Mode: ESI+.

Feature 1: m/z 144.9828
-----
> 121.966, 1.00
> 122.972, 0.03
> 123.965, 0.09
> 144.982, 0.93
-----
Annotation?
Reads as inorganic or metal-containing ion. Retention time: 13.6 min.

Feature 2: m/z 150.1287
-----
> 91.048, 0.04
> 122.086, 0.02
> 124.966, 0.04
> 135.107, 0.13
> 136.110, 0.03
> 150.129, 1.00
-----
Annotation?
Ion formula probably C10H16N+. A better scan would help confirm this. Retention time: 13.6 min.

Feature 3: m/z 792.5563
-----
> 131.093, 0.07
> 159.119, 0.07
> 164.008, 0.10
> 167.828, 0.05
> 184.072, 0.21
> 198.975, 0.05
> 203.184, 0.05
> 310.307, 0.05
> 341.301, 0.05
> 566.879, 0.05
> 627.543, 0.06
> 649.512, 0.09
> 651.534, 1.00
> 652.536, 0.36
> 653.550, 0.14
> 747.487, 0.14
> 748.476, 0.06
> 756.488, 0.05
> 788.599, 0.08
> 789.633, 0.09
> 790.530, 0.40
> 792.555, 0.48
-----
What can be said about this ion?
Composition C45H79NO8P+; not identified further. Retention time: 13.6 min.

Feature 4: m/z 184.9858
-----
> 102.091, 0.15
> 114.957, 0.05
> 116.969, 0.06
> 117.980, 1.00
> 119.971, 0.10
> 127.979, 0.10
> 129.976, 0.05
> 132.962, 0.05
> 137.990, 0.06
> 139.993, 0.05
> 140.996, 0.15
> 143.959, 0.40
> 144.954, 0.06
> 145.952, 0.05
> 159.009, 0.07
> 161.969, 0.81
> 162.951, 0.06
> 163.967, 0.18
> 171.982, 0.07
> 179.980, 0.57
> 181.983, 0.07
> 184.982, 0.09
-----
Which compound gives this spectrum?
Reads as inorganic or metal-containing ion. Retention time: 13.6 min.

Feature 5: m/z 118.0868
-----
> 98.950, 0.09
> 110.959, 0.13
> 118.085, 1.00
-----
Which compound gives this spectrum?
Ion formula probably C5H12NO2+. Retention time: 13.6 min.

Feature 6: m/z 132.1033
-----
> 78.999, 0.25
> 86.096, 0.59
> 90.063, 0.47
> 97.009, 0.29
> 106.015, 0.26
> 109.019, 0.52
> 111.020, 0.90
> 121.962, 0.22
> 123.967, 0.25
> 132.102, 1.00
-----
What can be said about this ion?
Composition C6H14NO2+; not identified further. A better scan would help confirm this. Some main peaks are unassigned, so the spectrum may be mixed. Retention time: 13.7 min.

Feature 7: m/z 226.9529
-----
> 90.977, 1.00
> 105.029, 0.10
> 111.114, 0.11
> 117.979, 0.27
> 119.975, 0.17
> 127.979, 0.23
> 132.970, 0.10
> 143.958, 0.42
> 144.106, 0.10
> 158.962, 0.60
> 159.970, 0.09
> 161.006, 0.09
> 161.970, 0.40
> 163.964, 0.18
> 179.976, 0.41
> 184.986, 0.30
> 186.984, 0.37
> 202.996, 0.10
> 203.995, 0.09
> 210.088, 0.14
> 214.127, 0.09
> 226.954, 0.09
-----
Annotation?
Reads as inorganic or metal-containing ion. A better scan would help confirm this. Retention time: 13.8 min.

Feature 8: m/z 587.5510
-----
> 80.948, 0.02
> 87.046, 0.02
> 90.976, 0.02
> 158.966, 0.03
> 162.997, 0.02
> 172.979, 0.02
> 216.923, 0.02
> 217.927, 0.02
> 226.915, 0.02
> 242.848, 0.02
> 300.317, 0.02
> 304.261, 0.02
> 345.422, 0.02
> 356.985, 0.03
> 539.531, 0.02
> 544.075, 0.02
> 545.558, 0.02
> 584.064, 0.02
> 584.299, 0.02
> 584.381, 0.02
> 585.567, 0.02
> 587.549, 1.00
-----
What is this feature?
Composition C36H72N2NaO2+; not identified further. This ion alone may not settle the call. Retention time: 13.9 min.

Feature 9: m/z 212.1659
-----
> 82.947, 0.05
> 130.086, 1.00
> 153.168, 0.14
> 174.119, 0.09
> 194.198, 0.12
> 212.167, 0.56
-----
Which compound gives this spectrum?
Likely formula C12H21NO2 ([M+H]+, ion C12H22NO2+). A better scan would help confirm this. Retention time: 13.9 min.

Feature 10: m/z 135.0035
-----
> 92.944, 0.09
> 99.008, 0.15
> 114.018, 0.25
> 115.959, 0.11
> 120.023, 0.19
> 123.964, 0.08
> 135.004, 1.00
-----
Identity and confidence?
Reads as inorganic or metal-containing ion. A better scan would help confirm this. Retention time: 13.9 min.

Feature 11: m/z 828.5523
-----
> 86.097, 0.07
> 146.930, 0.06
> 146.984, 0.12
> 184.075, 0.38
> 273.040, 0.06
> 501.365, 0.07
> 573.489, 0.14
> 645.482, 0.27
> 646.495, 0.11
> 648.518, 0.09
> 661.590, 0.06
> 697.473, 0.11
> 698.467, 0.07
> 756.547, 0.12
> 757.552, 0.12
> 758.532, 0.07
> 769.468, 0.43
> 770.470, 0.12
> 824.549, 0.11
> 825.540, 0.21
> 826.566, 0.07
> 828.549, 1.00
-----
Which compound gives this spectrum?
Ion formula probably C46H80NNaO8P+. A better scan would help confirm this. Retention time: 13.9 min.

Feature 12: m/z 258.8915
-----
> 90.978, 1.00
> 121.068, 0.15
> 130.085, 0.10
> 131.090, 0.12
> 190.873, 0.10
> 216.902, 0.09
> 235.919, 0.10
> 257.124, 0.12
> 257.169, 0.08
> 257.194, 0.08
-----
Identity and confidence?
Reads as salt cluster ion (CH5O4Cl2Na3K+). A better scan would help confirm this. Retention time: 14.0 min.

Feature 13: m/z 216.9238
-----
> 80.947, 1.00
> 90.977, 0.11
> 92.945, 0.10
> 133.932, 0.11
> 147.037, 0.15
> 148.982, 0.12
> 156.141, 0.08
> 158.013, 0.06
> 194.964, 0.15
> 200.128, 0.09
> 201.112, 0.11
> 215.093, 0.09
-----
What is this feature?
Reads as salt cluster ion (C2O2ClF3Na3+). A better scan would help confirm this. Retention time: 14.0 min.

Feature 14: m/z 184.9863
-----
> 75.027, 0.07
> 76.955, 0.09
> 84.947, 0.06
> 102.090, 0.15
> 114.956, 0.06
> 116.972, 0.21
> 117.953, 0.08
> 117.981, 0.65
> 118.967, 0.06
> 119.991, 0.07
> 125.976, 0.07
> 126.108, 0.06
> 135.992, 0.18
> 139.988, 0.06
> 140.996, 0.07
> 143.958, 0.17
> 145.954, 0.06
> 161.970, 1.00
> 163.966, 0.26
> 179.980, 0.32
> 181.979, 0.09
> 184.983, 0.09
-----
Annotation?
Reads as inorganic or metal-containing ion. Retention time: 14.1 min.

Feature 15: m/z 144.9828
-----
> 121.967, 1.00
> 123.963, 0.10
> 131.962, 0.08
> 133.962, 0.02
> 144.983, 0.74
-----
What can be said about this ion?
Reads as inorganic or metal-containing ion. Retention time: 14.1 min.

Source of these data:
Species: Mus musculus
Acquired on: Bruker impact HD (Q-TOF)
Preparation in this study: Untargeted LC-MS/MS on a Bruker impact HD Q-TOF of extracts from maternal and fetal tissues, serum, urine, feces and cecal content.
Time: embryonic day 17.5
Material: fetal brain
Dataset: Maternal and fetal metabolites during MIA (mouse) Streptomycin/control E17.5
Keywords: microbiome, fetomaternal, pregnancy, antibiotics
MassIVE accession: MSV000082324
